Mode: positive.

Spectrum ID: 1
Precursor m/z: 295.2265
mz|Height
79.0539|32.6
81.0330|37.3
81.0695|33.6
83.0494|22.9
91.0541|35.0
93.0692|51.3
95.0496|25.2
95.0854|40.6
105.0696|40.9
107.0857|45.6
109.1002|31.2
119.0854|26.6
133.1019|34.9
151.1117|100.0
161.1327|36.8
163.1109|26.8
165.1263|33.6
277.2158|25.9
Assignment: Likely formula C18H30O3 ([M+H]+, ion C18H31O3+). Class: Fatty Acyls. Retention 6.8 min.
Annotated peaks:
  79.0539 C6H7+
  81.0330 C5H5O+
  81.0695 C6H9+
  83.0494 C5H7O+
  91.0541 C7H7+
  93.0692 C7H9+
  95.0496 C6H7O+
  95.0854 C7H11+
  105.0696 C8H9+ loss of C10H22O3
  107.0857 C8H11+ loss of C10H20O3
  109.1002 C8H13+ loss of C10H18O3
  119.0854 C9H11+ loss of C9H20O3
  133.1019 C10H13+ loss of C8H18O3
  151.1117 C10H15O+ loss of C8H16O2
  161.1327 C12H17+ loss of C6H14O3
  163.1109 C11H15O+ loss of C7H16O2
  165.1263 C11H17O+ loss of C7H14O2
  277.2158 C18H29O2+ loss of H2O

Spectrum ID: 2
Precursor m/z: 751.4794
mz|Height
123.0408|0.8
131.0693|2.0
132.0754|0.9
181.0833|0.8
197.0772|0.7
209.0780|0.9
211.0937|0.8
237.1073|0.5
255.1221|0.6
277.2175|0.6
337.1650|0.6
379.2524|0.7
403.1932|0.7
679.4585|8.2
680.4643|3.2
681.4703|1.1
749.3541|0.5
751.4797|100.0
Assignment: Best ion formula, uncertain: C36H72NaO14+. Another ion of the same compound would help confirm this. Retention 6.3 min.
Annotated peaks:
  123.0408 C5H8NaO2+
  131.0693 C6H11O3+
  181.0833 C8H14NaO3+
  197.0772 C8H14NaO4+
  211.0937 C9H16NaO4+
  277.2175 C18H29O2+
  751.4797 precursor

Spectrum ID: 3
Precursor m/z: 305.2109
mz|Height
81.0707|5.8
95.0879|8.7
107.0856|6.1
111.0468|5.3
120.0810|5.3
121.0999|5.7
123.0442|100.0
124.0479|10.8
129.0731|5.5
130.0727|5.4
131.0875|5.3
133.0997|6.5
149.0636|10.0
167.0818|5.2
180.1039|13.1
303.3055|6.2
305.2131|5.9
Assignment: Best ion formula, uncertain: C19H29O3+. Another ion of the same compound would help confirm this. Retention 6.0 min.
Annotated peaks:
  81.0707 C6H9+
  107.0856 C8H11+ loss of C11H18O3
  121.0999 C9H13+ loss of C10H16O3
  123.0442 C7H7O2+ loss of C12H22O
  305.2131 precursor

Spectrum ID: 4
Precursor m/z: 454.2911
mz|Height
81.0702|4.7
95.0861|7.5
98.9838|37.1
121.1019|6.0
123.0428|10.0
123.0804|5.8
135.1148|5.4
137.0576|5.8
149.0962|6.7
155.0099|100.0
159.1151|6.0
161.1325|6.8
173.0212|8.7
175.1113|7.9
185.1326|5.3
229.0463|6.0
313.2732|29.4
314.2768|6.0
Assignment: Best ion formula, uncertain: C21H45NO7P+. Retention 6.5 min.
Annotated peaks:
  81.0702 C6H9+
  95.0861 C7H11+
  98.9838 H4O4P+
  121.1019 C9H13+
  123.0428 C7H7O2+
  123.0804 C8H11O+
  149.0962 C10H13O+
  155.0099 C3H8O5P+
  161.1325 C12H17+
  173.0212 C3H10O6P+
  175.1113 C12H15O+
  185.1326 C14H17+
  229.0463 C6H14O7P+
  313.2732 C19H37O3+ loss of C2H8NO4P

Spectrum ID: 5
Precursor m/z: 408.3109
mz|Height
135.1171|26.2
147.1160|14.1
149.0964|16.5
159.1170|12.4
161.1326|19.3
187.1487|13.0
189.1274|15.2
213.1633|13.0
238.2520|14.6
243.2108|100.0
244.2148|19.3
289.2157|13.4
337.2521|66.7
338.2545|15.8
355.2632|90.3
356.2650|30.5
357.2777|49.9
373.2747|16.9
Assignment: [M+NH4]+ of C24H38O4; a weak lead is 7alpha-hydroxy-3-oxo-5beta-cholan-24-oate, CC(CCC(=O)O)C1CCC2C3C(O)CC4CC(=O)CCC4(C)C3CCC12C or something close to it. Class: Steroids and steroid derivatives. Retention 6.1 min.
Chance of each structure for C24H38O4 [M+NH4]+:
  7alpha-hydroxy-3-oxo-5beta-cholan-24-oate, CC(CCC(=O)O)C1CCC2C3C(O)CC4CC(=O)CCC4(C)C3CCC12C, p=39%
  12alpha-hydroxy-3-oxo-5beta-cholan-24-oate, CC(CCC(=O)O)C1CCC2C3CCC4CC(=O)CCC4(C)C3CC(O)C12C, p=24%
  3beta-Hydroxy-11-oxo-5beta-cholan-24-oic Acid, CC(CCC(=O)O)C1CCC2C3CCC4CC(O)CCC4(C)C3C(=O)CC12C, p=6%
  CC(CCC(=O)O)C1CCC2C3CC(=O)C4CC(O)CCC4(C)C3CCC12C, p=5%
  something else, p=26%
Annotated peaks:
  135.1171 C10H15+
  147.1160 C11H15+
  149.0964 C10H13O+
  159.1170 C12H15+
  161.1326 C12H17+
  187.1487 C14H19+
  189.1274 C13H17O+
  213.1633 C16H21+ loss of C8H21NO4
  238.2520 C16H32N+ loss of C8H10O4
  243.2108 C18H27+ loss of C6H15NO4
  289.2157 C19H29O2+ loss of C5H13NO2
  337.2521 C24H33O+ loss of H9NO3
  355.2632 C24H35O2+ loss of 2 H2O + NH3
  373.2747 C24H37O3+ loss of H2O + NH3

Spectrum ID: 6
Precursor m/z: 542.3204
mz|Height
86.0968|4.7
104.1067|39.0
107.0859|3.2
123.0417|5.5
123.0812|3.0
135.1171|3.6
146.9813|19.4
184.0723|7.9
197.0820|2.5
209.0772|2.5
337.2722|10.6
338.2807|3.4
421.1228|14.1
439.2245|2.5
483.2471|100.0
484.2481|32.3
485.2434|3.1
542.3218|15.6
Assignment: Likely formula C26H50NO7P ([M+Na]+, ion C26H50NNaO7P+). Class: Glycerophospholipids. Retention 6.4 min.
Annotated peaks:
  86.0968 C5H12N+
  104.1067 C5H14NO+
  123.0417 C5H8NaO2+
  146.9813 C2H5NaO4P+
  483.2471 C23H41NaO7P+ loss of C3H9N
  542.3218 precursor

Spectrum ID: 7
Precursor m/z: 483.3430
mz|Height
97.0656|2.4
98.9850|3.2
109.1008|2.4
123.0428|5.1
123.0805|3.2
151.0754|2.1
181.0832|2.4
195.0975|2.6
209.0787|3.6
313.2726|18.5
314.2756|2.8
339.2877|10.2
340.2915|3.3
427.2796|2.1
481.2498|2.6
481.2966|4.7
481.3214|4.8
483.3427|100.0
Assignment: Losses from the precursor: C4H8 to 427.2796. Formula: undetermined. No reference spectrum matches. Retention 6.7 min.

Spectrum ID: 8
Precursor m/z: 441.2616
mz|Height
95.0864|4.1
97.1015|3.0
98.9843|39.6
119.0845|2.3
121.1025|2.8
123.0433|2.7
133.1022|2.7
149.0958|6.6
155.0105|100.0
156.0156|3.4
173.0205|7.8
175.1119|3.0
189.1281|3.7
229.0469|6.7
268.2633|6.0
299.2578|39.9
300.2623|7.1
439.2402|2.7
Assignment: Best ion formula, uncertain: C20H42O8P+. Retention 6.2 min.
Annotated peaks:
  95.0864 C7H11+
  98.9843 H4O4P+
  149.0958 C10H13O+
  155.0105 C3H8O5P+
  173.0205 C3H10O6P+
  229.0469 C6H14O7P+
  299.2578 C18H35O3+ loss of C2H7O5P

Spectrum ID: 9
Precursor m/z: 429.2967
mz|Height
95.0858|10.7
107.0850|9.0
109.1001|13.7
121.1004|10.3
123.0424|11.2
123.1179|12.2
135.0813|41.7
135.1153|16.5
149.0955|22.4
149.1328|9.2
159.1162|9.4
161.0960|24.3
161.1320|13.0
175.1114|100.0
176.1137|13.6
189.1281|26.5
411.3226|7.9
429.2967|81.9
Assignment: [M+Na]+ of C25H42O4; a weak lead is Methyl Deoxycholate, COC(=O)CCC(C)C1CCC2C3CCC4CC(O)CCC4(C)C3CC(O)C12C or something close to it. Another ion of the same compound would help confirm this. Retention 7.0 min.
Annotated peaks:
  95.0858 C7H11+
  107.0850 C8H11+
  123.0424 C5H8NaO2+
  123.1179 C9H15+
  135.0813 C9H11O+
  149.0955 C10H13O+
  149.1328 C11H17+
  161.0960 C11H13O+
  161.1320 C12H17+
  175.1114 C12H15O+
  189.1281 C13H17O+
  429.2967 precursor

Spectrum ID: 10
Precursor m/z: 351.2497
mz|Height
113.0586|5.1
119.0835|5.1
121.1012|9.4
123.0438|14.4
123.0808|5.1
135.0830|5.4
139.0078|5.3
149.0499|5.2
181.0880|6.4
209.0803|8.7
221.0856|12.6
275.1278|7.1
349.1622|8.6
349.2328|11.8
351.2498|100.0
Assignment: Best ion formula, uncertain: C21H35O4+. A better scan would help confirm this. Retention 6.5 min.

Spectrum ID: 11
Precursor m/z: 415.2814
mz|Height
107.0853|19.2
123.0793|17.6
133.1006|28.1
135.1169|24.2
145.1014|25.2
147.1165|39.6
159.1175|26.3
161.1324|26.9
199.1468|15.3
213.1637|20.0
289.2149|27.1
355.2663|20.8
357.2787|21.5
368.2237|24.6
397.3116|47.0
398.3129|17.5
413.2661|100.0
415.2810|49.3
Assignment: Composition C24H40NaO4+; not identified further. Class: Steroids and steroid derivatives. Retention 6.1 min.
Annotated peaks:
  107.0853 C8H11+
  133.1006 C10H13+
  135.1169 C10H15+
  145.1014 C11H13+
  147.1165 C11H15+
  159.1175 C12H15+
  161.1324 C12H17+
  355.2663 C24H35O2+ loss of H5NaO2
  415.2810 precursor

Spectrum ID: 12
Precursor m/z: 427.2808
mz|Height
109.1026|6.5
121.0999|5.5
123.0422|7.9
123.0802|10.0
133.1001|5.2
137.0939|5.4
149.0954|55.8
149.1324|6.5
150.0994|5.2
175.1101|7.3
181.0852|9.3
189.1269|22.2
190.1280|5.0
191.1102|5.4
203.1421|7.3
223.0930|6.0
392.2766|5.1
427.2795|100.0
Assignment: [M+Na]+ of C25H40O4; a weak lead is methyl (3alpha)-3-hydroxy-12-oxocholan-24-oate, COC(=O)CCC(C)C1CCC2C3CCC4CC(O)CCC4(C)C3CC(=O)C12C or something close to it. Another ion of the same compound would help confirm this. Retention 6.7 min.
Annotated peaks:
  109.1026 C8H13+
  123.0422 C5H8NaO2+
  123.0802 C8H11O+
  137.0939 C7H14NaO+
  149.1324 C11H17+
  175.1101 C10H16NaO+
  223.0930 C10H16NaO4+
  427.2795 precursor

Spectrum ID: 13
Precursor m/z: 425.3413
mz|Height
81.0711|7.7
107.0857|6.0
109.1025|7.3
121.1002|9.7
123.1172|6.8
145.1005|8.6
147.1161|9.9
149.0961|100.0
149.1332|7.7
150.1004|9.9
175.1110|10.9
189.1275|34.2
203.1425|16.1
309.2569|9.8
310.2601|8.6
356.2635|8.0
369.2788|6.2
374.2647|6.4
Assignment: Best ion formula, uncertain: C29H45O2+. Retention 6.6 min.
Annotated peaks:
  81.0711 C6H9+
  107.0857 C8H11+
  109.1025 C8H13+
  121.1002 C9H13+
  123.1172 C9H15+
  145.1005 C11H13+
  147.1161 C11H15+
  149.0961 C10H13O+
  149.1332 C11H17+
  175.1110 C12H15O+
  189.1275 C13H17O+
  203.1425 C14H19O+
  309.2569 C23H33+ loss of C6H12O2
  369.2788 C25H37O2+ loss of C4H8

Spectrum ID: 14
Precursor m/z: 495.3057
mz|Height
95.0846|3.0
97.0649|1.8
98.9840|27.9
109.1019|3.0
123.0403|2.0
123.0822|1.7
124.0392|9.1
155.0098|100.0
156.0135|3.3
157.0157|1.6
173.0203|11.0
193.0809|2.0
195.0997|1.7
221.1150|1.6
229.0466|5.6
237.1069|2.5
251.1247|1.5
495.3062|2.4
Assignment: A weak lead: LPG O-18:2, C24H47O8P, [M+H]+. Retention 7.0 min.
Annotated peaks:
  98.9840 H4O4P+
  155.0098 C3H8O5P+
  173.0203 C3H10O6P+
  229.0466 C6H14O7P+
  495.3062 precursor

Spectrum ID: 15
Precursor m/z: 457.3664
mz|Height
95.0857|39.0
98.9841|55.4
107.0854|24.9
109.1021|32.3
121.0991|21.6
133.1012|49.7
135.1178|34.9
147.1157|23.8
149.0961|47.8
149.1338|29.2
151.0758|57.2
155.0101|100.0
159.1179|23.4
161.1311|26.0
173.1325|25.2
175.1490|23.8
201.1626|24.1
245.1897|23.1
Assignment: Best ion formula, uncertain: C30H49O3+. Retention 6.6 min.
Annotated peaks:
  95.0857 C7H11+
  107.0854 C8H11+
  109.1021 C8H13+
  133.1012 C10H13+
  135.1178 C10H15+
  147.1157 C11H15+
  149.0961 C10H13O+
  149.1338 C11H17+
  151.0758 C9H11O2+
  159.1179 C12H15+
  161.1311 C12H17+
  173.1325 C13H17+
  175.1490 C13H19+
  201.1626 C15H21+
  245.1897 C17H25O+

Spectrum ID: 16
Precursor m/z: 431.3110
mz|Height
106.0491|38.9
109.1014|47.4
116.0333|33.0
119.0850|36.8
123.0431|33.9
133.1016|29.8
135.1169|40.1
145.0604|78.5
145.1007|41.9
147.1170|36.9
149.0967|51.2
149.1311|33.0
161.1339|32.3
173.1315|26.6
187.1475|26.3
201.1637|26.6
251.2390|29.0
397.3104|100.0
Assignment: Likely formula C22H42N2O6 ([M+H]+, ion C22H43N2O6+). Retention 6.6 min.
Chance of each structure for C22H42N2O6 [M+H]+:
  N-3-hydroxy-13-methyl-hexadecanoyl glycyl-serine, CC(C)CCCCCCCCCCCC(O)CC(=O)NCC(=O)NC(CO)C(=O)O, p=30%
  CCCC(C)CCCCCCCCCC(O)CC(=O)NCC(=O)NC(CO)C(=O)O, p=4%
  something else, p=66%
Annotated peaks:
  106.0491 C3H8NO3+
  109.1014 C8H13+
  116.0333 C4H6NO3+
  119.0850 C9H11+
  123.0431 C7H7O2+
  133.1016 C10H13+
  135.1169 C10H15+
  145.0604 C5H9N2O3+
  145.1007 C11H13+
  147.1170 C11H15+
  149.0967 C10H13O+
  161.1339 C12H17+
  173.1315 C13H17+
  187.1475 C14H19+
  201.1637 C15H21+
  251.2390 C17H31O+ loss of C5H12N2O5

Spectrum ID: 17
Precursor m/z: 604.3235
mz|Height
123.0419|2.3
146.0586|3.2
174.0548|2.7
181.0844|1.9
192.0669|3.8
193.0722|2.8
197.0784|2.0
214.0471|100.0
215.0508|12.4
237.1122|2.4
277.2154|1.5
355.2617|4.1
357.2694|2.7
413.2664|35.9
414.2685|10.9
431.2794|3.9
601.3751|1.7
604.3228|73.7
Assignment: Best ion formula, uncertain: C34H47NNaO7+. Retention 6.2 min.
Chance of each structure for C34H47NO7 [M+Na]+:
  CC(CCC(=O)O)C1CCC2C3C(O)CC4CC(OC(=O)CC5C(=O)Nc6ccccc65)CCC4(C)C3CC(O)C12C (in silico), p=23%
  something else, p=77%
Annotated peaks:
  214.0471 C10H9NNaO3+
  604.3228 precursor

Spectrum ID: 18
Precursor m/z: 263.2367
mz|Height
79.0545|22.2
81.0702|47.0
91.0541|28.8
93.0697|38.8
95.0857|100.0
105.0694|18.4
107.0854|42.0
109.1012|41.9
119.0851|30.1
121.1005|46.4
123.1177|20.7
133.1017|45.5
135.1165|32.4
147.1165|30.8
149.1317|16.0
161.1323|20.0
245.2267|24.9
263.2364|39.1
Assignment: Composition C18H31O+; not identified further. Class: Fatty Acyls. Retention 6.7 min.
Annotated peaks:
  79.0545 C6H7+ loss of C12H24O
  81.0702 C6H9+ loss of C12H22O
  91.0541 C7H7+ loss of C11H24O
  93.0697 C7H9+ loss of C11H22O
  95.0857 C7H11+ loss of C11H20O
  105.0694 C8H9+ loss of C10H22O
  107.0854 C8H11+ loss of C10H20O
  109.1012 C8H13+ loss of C10H18O
  119.0851 C9H11+ loss of C9H20O
  121.1005 C9H13+ loss of C9H18O
  123.1177 C9H15+ loss of C9H16O
  133.1017 C10H13+ loss of C8H18O
  135.1165 C10H15+ loss of C8H16O
  147.1165 C11H15+ loss of C7H16O
  149.1317 C11H17+ loss of C7H14O
  161.1323 C12H17+ loss of C6H14O
  245.2267 C18H29+ loss of H2O
  263.2364 precursor

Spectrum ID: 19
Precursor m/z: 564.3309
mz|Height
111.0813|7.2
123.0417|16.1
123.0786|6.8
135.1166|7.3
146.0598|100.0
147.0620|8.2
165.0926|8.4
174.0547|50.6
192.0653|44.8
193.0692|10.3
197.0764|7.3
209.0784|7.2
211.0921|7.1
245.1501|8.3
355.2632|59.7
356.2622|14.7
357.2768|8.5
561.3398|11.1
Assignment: Likely formula C34H45NO6 ([M+H]+, ion C34H46NO6+). Class: Steroids and steroid derivatives. Retention 6.2 min.
Chance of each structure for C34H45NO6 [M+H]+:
  CC(CCC(=O)O)C1CCC2C3C(=O)CC4CC(OC(=O)CC5C(=O)Nc6ccccc65)CCC4(C)C3CCC12C (in silico), p=19%
  something else, p=81%
Annotated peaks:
  111.0813 C7H11O+
  135.1166 C10H15+
  146.0598 C9H8NO+
  165.0926 C10H13O2+
  174.0547 C10H8NO2+
  192.0653 C10H10NO3+
  355.2632 C24H35O2+
  356.2622 C23H34NO2+
  357.2768 C24H37O2+

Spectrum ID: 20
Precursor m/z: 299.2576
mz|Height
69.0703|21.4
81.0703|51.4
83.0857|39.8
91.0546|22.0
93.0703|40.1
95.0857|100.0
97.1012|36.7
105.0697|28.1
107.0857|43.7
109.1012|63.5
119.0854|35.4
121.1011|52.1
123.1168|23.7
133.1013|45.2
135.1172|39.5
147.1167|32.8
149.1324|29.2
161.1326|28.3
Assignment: A weak lead: FA 18:1;O, C18H34O3, [M+H]+. Retention 6.7 min.
Annotated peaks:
  69.0703 C5H9+
  81.0703 C6H9+
  83.0857 C6H11+
  91.0546 C7H7+
  93.0703 C7H9+
  95.0857 C7H11+
  97.1012 C7H13+
  105.0697 C8H9+ loss of C10H26O3
  107.0857 C8H11+ loss of C10H24O3
  109.1012 C8H13+ loss of C10H22O3
  119.0854 C9H11+ loss of C9H24O3
  121.1011 C9H13+ loss of C9H22O3
  123.1168 C9H15+ loss of C9H20O3
  133.1013 C10H13+ loss of C8H22O3
  135.1172 C10H15+ loss of C8H20O3
  147.1167 C11H15+ loss of C7H20O3
  149.1324 C11H17+ loss of C7H18O3
  161.1326 C12H17+ loss of C6H18O3

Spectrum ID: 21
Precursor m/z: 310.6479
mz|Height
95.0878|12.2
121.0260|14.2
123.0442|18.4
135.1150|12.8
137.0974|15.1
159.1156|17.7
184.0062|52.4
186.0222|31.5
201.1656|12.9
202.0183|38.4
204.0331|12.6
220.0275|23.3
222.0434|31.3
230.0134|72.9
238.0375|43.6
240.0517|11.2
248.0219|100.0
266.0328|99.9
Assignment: Formula: undetermined. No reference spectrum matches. Retention 6.2 min.

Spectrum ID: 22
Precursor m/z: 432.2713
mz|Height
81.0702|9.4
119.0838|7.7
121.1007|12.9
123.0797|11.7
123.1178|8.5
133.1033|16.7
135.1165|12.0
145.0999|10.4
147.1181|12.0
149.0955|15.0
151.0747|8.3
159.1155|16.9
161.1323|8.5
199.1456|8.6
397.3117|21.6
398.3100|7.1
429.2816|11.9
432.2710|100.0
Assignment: Composition C23H39NNaO5+; not identified further. Another ion of the same compound would help confirm this. Retention 6.7 min.
Annotated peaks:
  81.0702 C6H9+
  121.1007 C9H13+
  123.1178 C9H15+
  135.1165 C10H15+
  147.1181 C11H15+
  149.0955 C10H13O+
  161.1323 C12H17+
  432.2710 precursor

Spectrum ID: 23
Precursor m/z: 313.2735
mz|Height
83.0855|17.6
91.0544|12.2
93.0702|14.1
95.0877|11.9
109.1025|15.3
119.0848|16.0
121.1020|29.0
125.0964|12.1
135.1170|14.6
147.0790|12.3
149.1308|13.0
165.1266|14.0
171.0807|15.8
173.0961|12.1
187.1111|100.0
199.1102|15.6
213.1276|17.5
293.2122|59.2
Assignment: Composition C19H37O3+; not identified further. Some main peaks are unassigned, so the spectrum may be mixed. Retention 6.3 min.

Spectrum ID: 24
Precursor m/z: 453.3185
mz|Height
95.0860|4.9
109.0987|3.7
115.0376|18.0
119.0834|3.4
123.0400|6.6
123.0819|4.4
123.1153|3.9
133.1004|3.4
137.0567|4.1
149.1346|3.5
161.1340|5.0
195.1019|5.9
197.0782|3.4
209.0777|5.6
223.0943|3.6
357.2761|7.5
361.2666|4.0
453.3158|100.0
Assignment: Best ion formula, uncertain: C24H46NaO6+. A better scan would help confirm this. Retention 6.9 min.
Chance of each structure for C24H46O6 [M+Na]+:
  Sorbitan stearate, CCCCCCCCCCCCCCCCCC(=O)OCC(O)C1OCC(O)C1O, p=20%
  something else, p=80%
Annotated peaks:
  95.0860 C7H11+
  123.0819 C8H11O+
  137.0567 C6H10NaO2+
  161.1340 C12H17+
  195.1019 C11H15O3+
  197.0782 C8H14NaO4+
  209.0777 C9H14NaO4+
  223.0943 C10H16NaO4+
  453.3158 precursor

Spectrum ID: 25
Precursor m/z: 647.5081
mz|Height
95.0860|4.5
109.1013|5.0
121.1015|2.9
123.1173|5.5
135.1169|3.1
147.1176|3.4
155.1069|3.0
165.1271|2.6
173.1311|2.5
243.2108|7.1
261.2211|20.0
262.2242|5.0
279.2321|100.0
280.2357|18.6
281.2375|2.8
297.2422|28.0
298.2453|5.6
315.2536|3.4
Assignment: Best ion formula, uncertain: C36H71O9+. Retention 6.1 min.
Annotated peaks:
  95.0860 C7H11+
  109.1013 C8H13+
  123.1173 C9H15+
  243.2108 C18H27+
  261.2211 C18H29O+
  279.2321 C18H31O2+
  297.2422 C18H33O3+

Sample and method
Source: Mus musculus
Instrument: maXis
Preparation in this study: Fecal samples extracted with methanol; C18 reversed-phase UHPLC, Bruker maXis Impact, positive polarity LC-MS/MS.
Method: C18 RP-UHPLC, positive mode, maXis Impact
Extract: methanol
Material: feces
Data set: SEED Mouse Fecal
